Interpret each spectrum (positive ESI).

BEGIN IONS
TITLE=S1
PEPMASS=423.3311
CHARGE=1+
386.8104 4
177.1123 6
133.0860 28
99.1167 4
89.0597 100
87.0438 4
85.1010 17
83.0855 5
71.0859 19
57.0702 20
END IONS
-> Tentatively CCCCCCCCCCOCCOCCOCCOCCOCCOCCO or a related isomer (C22H46O7, [M+H]+). Likely class: Organooxygen compounds. Eluted at 6.4 min.
Annotated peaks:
  m/z 177.1123 C8H17O4+
  m/z 133.0860 C6H13O3+
  m/z 99.1167 C7H15+
  m/z 89.0597 C4H9O2+
  m/z 87.0438 C4H7O2+
  m/z 85.1010 C6H13+
  m/z 83.0855 C6H11+
  m/z 71.0859 C5H11+
  m/z 57.0702 C4H9+
Possible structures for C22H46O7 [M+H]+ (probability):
  CCCCCCCCCCOCCOCCOCCOCCOCCOCCO, p=60%
  not listed, p=40%

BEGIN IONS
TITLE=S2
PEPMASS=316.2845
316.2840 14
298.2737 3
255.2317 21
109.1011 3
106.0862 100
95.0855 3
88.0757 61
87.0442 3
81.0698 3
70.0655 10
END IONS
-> [M+H]+ of C18H37NO3; probably N,N-bis(2-hydroxyethyl)tetradecanamide, CCCCCCCCCCCCCC(=O)N(CCO)CCO or a near isomer. Likely class: Fatty Acyls. Eluted at 6.4 min.
Annotated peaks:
  m/z 316.2840 C18H38NO3+ (precursor)
  m/z 255.2317 C16H31O2+
  m/z 106.0862 C4H12NO2+
  m/z 88.0757 C4H10NO+
  m/z 70.0655 C4H8N+
Possible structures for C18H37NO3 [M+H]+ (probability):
  N,N-bis(2-hydroxyethyl)tetradecanamide, CCCCCCCCCCCCCC(=O)N(CCO)CCO, p=73%
  not listed, p=27%

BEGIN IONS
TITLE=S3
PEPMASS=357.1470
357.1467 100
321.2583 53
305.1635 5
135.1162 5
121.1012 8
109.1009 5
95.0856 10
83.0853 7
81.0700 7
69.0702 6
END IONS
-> Fragments with one fitting formula: 121.1012 C9H13+, 109.1009 C8H13+, 95.0856 C7H11+, 83.0853 C6H11+, 81.0700 C6H9+, 69.0702 C5H9+. Eluted at 6.4 min.

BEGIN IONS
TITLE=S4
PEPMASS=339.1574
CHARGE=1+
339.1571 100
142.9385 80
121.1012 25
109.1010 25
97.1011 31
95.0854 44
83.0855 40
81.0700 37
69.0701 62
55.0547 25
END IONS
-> Tentative composition C19H24NaO4+. Another ion of the same compound would help confirm this. Eluted at 6.4 min.
Annotated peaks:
  m/z 339.1571 C19H24NaO4+ (precursor)
  m/z 121.1012 C9H13+
  m/z 109.1010 C8H13+
  m/z 97.1011 C7H13+
  m/z 95.0854 C7H11+
  m/z 83.0855 C6H11+
  m/z 81.0700 C6H9+
  m/z 69.0701 C5H9+
  m/z 55.0547 C4H7+

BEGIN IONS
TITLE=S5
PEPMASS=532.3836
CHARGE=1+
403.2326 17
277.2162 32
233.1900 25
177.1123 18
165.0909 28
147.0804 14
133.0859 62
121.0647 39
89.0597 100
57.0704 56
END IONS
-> [M+NH4]+ of C28H50O8, probably CC(C)(C)CC(C)(C)c1ccc(OCCOCCOCCOCCOCCOCCOCCO)cc1. Likely class: Benzene and substituted derivatives. Eluted at 6.5 min.
Annotated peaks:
  m/z 403.2326 C20H35O8+ (*c1ccc(OCCOCCOCCOCCOCCOCCOCCO)cc1)
  m/z 277.2162 C18H29O2+ (*CCOCCOc1ccc(C(C)(C)CC(C)(C)C)cc1)
  m/z 233.1900 C16H25O+ (*CCOc1ccc(C(C)(C)CC(C)(C)C)cc1)
  m/z 165.0909 C10H13O2+
  m/z 147.0804 C10H11O+
  m/z 121.0647 C8H9O+
  m/z 57.0704 C4H9+ (*C(C)(C)C)
Possible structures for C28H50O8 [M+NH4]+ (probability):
  CC(C)(C)CC(C)(C)c1ccc(OCCOCCOCCOCCOCCOCCOCCO)cc1, p=77%
  not listed, p=23%

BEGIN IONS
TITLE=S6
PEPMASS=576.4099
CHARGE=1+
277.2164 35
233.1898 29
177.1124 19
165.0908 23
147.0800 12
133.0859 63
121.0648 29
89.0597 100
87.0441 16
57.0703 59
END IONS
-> [M+NH4]+ of C30H54O9; best candidate, uncertain: Anapoe-X-114, CC(C)(C)CC(C)(C)c1ccc(OCCOCCOCCOCCOCCOCCOCCOCCO)cc1. Eluted at 6.5 min.
Annotated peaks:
  m/z 277.2164 C18H29O2+
  m/z 233.1898 C16H25O+
  m/z 177.1124 C8H17O4+
  m/z 165.0908 C10H13O2+
  m/z 147.0800 C10H11O+
  m/z 133.0859 C6H13O3+
  m/z 121.0648 C8H9O+
  m/z 89.0597 C4H9O2+
  m/z 87.0441 C4H7O2+
  m/z 57.0703 C4H9+
Possible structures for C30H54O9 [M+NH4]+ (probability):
  Anapoe-X-114, CC(C)(C)CC(C)(C)c1ccc(OCCOCCOCCOCCOCCOCCOCCOCCO)cc1, p=53%
  CCCCCCCCc1ccc(OCCOCCOCCOCCOCCOCCOCCOCCO)cc1, p=11%
  not listed, p=36%

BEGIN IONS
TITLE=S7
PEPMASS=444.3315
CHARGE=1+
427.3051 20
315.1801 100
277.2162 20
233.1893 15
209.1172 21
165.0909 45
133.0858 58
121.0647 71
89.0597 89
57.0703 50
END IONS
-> [M+NH4]+ of C24H42O6, probably CC(C)(C)CC(C)(C)c1ccc(OCCOCCOCCOCCOCCO)cc1. Likely class: Benzene and substituted derivatives. Eluted at 6.5 min.
Annotated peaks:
  m/z 427.3051 C24H43O6+
  m/z 315.1801 C16H27O6+ (*c1ccc(OCCOCCOCCOCCOCCO)cc1)
  m/z 233.1893 C16H25O+ (*CCOc1ccc(C(C)(C)CC(C)(C)C)cc1)
  m/z 209.1172 C12H17O3+
  m/z 165.0909 C10H13O2+
  m/z 121.0647 C8H9O+
  m/z 57.0703 C4H9+ (*C(C)(C)C)
Possible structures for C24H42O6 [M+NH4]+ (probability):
  CC(C)(C)CC(C)(C)c1ccc(OCCOCCOCCOCCOCCO)cc1, p=77%
  not listed, p=23%

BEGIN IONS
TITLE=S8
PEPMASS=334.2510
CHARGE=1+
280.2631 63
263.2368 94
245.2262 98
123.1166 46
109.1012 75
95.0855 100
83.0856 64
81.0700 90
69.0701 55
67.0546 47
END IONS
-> Fragments with one fitting formula: 123.1166 C9H15+, 109.1012 C8H13+, 95.0855 C7H11+, 83.0856 C6H11+, 81.0700 C6H9+, 69.0701 C5H9+, 67.0546 C5H7+. Eluted at 6.5 min.

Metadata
Source given for the study: environmental samples
Mass spectrometer: Q Exactive
Method: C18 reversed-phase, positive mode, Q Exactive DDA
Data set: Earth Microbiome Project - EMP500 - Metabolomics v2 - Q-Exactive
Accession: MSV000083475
